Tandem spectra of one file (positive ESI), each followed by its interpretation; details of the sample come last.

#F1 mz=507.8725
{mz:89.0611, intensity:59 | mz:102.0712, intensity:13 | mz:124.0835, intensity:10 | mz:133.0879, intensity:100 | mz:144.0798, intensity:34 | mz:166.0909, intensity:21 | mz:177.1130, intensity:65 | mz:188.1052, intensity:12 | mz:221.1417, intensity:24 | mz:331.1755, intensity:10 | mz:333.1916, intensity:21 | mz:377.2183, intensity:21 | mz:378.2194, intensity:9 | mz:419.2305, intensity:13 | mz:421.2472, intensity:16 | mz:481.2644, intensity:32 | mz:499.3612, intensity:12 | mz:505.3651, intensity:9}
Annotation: By mass alone: 89.0611 C4H9O2+. Possible markers: 89.0611 (polyethylene glycol unit). Retention time: 9.2 min.

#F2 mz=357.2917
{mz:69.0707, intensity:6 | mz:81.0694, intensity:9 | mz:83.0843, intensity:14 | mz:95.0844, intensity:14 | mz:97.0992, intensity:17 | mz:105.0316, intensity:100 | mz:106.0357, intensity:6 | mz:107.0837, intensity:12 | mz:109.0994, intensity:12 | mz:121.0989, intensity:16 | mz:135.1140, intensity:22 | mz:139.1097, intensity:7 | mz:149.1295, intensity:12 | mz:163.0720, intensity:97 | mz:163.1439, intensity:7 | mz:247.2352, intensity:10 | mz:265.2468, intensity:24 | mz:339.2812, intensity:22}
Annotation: Precursor loses H2O to 339.2812. By mass alone: 83.0843 C6H11+, 69.0707 C5H9+. Retention time: 6.6 min.

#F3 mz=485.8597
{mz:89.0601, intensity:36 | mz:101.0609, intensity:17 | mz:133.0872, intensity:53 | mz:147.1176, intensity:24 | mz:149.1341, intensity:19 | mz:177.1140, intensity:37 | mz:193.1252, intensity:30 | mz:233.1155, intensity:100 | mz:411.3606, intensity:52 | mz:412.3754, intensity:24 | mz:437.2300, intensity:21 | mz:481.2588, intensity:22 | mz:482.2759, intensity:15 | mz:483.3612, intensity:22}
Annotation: By mass alone: 149.1341 C11H17+, 89.0601 C4H9O2+. Possible markers: 89.0601 (polyethylene glycol unit). Retention time: 9.2 min.

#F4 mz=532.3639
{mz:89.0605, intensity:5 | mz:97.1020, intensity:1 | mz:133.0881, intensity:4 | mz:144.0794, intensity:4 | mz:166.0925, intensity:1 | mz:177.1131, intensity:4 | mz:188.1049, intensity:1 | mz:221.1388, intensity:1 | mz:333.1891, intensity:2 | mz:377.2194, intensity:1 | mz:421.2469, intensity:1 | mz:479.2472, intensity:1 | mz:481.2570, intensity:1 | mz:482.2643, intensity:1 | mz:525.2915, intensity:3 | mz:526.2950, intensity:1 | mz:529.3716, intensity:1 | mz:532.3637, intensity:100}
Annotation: By mass alone: 97.1020 C7H13+, 89.0605 C4H9O2+. Possible markers: 89.0605 (polyethylene glycol unit). Retention time: 9.2 min.

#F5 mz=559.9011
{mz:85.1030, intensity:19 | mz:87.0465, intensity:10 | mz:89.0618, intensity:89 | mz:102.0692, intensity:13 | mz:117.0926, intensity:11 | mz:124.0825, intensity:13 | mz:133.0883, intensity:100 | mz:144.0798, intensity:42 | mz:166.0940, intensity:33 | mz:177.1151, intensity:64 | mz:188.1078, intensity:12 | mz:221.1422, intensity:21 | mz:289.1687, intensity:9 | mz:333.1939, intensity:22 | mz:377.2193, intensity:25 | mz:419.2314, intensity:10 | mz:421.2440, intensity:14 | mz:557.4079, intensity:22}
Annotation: By mass alone: 89.0618 C4H9O2+, 85.1030 C6H13+. Possible markers: 89.0618 (polyethylene glycol unit). Retention time: 8.5 min.

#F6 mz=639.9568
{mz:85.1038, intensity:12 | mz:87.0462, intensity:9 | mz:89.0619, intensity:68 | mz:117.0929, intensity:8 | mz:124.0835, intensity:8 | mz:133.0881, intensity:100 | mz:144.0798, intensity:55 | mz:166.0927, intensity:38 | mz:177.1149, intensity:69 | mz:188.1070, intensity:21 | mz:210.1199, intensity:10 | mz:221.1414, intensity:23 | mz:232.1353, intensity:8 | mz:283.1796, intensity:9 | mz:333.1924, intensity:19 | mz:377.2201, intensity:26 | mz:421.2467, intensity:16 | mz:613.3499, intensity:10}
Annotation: By mass alone: 117.0929 C6H13O2+. Retention time: 9.1 min.

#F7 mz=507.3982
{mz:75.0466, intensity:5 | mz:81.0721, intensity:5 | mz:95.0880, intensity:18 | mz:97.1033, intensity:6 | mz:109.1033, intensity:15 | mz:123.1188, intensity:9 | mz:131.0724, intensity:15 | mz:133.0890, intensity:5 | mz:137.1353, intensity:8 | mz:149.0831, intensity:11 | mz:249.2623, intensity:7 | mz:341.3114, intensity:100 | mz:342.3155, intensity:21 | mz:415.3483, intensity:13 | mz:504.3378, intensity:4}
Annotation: By mass alone: 123.1188 C9H15+, 109.1033 C8H13+. Retention time: 7.7 min.

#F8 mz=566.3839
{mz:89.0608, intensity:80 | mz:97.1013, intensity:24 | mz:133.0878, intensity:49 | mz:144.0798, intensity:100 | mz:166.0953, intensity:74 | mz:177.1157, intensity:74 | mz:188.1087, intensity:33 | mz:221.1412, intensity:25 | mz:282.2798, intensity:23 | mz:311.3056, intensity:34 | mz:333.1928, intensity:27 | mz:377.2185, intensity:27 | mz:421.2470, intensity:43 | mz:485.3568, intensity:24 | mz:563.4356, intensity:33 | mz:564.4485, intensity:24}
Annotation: By mass alone: 97.1013 C7H13+, 89.0608 C4H9O2+. Possible markers: 89.0608 (polyethylene glycol unit). Retention time: 8.9 min.

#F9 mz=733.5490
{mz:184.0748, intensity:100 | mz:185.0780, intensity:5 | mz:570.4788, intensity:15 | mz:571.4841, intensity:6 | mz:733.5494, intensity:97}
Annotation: Ion formula probably C39H78N2O8P+. Retention time: 9.3 min.

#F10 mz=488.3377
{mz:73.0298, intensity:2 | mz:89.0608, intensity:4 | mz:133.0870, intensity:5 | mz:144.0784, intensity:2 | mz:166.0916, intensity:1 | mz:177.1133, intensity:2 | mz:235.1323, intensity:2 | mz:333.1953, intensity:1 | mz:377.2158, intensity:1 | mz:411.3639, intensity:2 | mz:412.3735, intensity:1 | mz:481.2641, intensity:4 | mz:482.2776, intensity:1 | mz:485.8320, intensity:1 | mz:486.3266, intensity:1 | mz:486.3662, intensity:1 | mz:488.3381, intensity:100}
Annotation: By mass alone: 89.0608 C4H9O2+, 73.0298 C3H5O2+. Possible markers: 89.0608 (polyethylene glycol unit). Retention time: 9.2 min.

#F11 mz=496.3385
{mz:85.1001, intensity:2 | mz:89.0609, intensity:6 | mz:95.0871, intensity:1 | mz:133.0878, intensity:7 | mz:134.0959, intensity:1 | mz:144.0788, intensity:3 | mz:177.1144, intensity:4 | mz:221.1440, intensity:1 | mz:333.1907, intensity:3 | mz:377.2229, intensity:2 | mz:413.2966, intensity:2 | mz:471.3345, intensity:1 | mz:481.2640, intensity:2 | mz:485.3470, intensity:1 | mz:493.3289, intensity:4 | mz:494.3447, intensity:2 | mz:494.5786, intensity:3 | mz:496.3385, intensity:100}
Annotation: By mass alone: 95.0871 C7H11+, 89.0609 C4H9O2+, 85.1001 C6H13+. Possible markers: 89.0609 (polyethylene glycol unit). Retention time: 8.6 min.

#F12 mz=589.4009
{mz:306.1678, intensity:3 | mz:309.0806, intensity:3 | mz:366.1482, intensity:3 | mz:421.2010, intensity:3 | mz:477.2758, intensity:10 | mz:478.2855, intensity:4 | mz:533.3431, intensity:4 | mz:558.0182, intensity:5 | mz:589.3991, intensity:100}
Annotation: [M+H]+ of C33H56N4OS2; best candidate, uncertain: CCCCCCCCSc1nc(Nc2cc(C(C)(C)C)c(O)c(C(C)(C)C)c2)nc(SCCCCCCCC)n1. Retention time: 11.2 min.
Annotated peaks: 306.1678: C13H28N3OS2+ | 477.2758: C25H41N4OS2+ | 589.3991: C33H57N4OS2+ (precursor)
Possible structures for C33H56N4OS2 [M+H]+ (probability): CCCCCCCCSc1nc(Nc2cc(C(C)(C)C)c(O)c(C(C)(C)C)c2)nc(SCCCCCCCC)n1 (0.50) | not listed (0.50)

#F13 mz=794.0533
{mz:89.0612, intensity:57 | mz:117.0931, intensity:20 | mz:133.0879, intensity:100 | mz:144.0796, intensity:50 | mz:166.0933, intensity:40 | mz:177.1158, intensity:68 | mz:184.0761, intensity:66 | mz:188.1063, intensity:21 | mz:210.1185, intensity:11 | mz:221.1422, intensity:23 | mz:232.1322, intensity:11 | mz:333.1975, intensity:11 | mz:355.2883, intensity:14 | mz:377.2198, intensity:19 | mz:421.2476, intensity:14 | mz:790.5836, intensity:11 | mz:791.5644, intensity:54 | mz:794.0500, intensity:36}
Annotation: By mass alone: 117.0931 C6H13O2+, 89.0612 C4H9O2+. Possible markers: 89.0612 (polyethylene glycol unit). Retention time: 8.9 min.

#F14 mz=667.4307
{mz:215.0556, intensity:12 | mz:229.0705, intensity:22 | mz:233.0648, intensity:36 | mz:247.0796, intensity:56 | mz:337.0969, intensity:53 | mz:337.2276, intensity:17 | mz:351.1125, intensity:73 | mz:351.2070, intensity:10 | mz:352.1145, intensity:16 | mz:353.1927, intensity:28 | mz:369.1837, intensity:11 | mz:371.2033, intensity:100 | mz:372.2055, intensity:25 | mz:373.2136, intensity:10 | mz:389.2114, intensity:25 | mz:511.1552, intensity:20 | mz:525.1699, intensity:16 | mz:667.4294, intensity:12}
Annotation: Tentative formulas, best first: C37H64O8P+ (91% of fragment height); C39H59N2O7+ (91% of fragment height). Retention time: 6.3 min.

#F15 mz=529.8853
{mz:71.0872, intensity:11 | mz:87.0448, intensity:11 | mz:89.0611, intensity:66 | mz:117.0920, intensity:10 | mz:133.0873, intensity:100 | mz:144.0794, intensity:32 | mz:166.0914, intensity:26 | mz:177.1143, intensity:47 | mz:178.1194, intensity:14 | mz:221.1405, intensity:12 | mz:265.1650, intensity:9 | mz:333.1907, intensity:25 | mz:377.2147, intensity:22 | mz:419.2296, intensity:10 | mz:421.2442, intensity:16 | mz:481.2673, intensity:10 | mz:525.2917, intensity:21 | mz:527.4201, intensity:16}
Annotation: By mass alone: 89.0611 C4H9O2+, 87.0448 C4H7O2+, 71.0872 C5H11+. Possible markers: 89.0611 (polyethylene glycol unit). Retention time: 9.2 min.

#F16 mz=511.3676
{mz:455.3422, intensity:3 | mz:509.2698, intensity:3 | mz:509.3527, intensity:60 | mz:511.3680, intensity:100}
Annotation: Tentative formulas, best first: C27H51N4O3S+ (86% of fragment height). Retention time: 8.2 min.

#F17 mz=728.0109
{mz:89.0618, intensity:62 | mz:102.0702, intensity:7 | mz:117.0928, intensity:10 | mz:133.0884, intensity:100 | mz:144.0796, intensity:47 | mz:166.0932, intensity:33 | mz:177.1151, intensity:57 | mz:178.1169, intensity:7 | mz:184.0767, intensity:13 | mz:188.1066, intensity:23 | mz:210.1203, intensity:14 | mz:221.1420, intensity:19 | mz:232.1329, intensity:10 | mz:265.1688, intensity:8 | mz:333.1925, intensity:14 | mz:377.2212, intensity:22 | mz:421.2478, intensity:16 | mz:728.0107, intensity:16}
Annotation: By mass alone: 89.0618 C4H9O2+. Possible markers: 89.0618 (polyethylene glycol unit). Retention time: 9.0 min.

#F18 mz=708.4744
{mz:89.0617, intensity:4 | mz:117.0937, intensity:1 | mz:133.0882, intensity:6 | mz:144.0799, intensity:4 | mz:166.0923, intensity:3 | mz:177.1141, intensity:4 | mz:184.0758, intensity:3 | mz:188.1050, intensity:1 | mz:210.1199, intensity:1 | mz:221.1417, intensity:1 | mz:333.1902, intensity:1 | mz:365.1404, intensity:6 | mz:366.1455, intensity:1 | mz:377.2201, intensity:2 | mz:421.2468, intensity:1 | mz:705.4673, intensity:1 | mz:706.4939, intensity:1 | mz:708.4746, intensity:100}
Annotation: By mass alone: 89.0617 C4H9O2+. Possible markers: 89.0617 (polyethylene glycol unit). Retention time: 9.0 min.

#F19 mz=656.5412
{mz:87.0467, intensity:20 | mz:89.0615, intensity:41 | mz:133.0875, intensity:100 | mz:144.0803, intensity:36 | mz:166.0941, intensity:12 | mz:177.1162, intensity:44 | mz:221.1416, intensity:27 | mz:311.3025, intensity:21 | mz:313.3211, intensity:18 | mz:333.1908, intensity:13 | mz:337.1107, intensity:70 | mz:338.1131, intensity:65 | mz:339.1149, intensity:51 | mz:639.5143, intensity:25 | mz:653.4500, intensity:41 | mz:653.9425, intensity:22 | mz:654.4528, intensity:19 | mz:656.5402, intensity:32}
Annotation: Precursor loses NH3 to 639.5143. By mass alone: 89.0615 C4H9O2+. Possible markers: 89.0615 (polyethylene glycol unit). Retention time: 8.8 min.

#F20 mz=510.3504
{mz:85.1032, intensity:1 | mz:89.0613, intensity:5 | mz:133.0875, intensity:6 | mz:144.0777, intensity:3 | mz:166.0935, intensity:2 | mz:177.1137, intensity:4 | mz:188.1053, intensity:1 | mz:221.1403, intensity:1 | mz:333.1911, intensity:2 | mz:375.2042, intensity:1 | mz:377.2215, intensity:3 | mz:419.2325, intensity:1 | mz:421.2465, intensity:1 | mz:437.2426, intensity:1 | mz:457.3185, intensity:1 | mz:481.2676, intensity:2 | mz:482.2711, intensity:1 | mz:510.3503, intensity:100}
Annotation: By mass alone: 89.0613 C4H9O2+, 85.1032 C6H13+. Possible markers: 89.0613 (polyethylene glycol unit). Retention time: 9.2 min.

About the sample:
Source: Homo sapiens
Mass spectrometer: maXis
Preparation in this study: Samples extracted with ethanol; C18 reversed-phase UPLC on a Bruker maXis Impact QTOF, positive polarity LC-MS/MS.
Sample metadata: method: C18 RP-UPLC maXis Impact positive mode; material: feces; clinical group: healthy late preterm infant
